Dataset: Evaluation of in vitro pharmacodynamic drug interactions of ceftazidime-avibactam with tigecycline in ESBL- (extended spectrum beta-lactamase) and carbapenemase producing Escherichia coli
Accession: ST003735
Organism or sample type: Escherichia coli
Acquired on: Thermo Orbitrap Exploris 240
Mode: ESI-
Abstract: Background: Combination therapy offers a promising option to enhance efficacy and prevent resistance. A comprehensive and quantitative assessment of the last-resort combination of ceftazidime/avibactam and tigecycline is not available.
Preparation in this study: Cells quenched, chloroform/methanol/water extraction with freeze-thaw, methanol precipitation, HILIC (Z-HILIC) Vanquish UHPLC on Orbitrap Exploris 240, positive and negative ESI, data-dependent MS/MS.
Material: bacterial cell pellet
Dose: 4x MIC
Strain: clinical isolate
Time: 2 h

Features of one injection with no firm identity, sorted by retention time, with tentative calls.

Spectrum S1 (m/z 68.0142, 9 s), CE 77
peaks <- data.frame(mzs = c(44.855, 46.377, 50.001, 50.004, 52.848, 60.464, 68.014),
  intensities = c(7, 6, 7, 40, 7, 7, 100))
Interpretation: C3H2NO-; most likely C3H3NO as [M-H]-. No structure assigned.
Peak assignments: 68.014: C3H2NO- (precursor); 50.004: C3N-
Chance of each structure for C3H3NO [M-H]-: Acetyl cyanide, CC(=O)C#N: 3%; Propiolamide, C#CC(N)=O: 3%; 2-aminocycloprop-2-en-1-one, Nc1cc1=O: 3%; N-prop-2-ynylidenehydroxylamine, C#CC=NO: 3%; none of these: 88%

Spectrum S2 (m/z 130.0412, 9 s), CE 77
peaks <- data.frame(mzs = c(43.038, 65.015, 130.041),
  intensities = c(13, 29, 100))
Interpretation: C7H4N3-; most likely C7H5N3 as [M-H]-. No structure assigned. This scan alone may not settle the call.
Peak assignments: 130.041: C7H4N3- (precursor); 65.015: C3HN2-
Chance of each structure for C7H5N3 [M-H]-: 3,4,8-triazabicyclo[5.3.0]deca-1(7),2,4,5,9-pentaene, C1=Cc2[nH]ccc2C=NN=1: 10%; 2-methylprop-1-ene-1,1,3-tricarbonitrile, CC(CC#N)=C(C#N)C#N: 4%; 2,5,10-triazabicyclo[5.3.0]deca-1(7),2,3,5,8-pentaene, C1=CN=Cc2cc[nH]c2N=1: 4%; none of these: 82%

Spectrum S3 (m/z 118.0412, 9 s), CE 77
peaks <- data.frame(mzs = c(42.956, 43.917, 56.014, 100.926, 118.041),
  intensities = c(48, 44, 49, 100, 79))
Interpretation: Tentative composition C6H4N3-.

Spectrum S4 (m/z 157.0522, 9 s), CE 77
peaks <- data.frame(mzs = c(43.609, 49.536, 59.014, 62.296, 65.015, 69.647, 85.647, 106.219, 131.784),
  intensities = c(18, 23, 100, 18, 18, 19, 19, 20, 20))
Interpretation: Ion formula C8H5N4-; adduct and structure open. This scan alone may not settle the call. Some main peaks are unassigned, so the spectrum may be mixed. The spectrum may be mixed.

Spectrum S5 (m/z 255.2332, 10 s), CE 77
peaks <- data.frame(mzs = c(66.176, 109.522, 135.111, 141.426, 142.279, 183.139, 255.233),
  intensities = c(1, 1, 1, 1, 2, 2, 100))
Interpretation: Ion formula C16H31O2-; adduct and structure open. This scan alone may not settle the call.

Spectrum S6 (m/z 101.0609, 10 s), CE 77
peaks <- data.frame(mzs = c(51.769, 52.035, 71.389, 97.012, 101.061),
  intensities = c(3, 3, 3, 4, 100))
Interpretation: Ion formula C5H9O2-; adduct and structure open. This scan alone may not settle the call.

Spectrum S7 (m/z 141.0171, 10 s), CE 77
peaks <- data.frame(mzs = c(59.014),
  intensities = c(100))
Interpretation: Tentative composition C4H6NaO4-. Another ion of the same compound would help confirm this.
Peak assignments: 59.014: C2H3O2-

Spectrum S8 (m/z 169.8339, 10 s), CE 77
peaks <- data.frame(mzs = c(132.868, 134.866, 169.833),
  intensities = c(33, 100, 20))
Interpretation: Reads as inorganic or metal-containing ion. This scan alone may not settle the call.
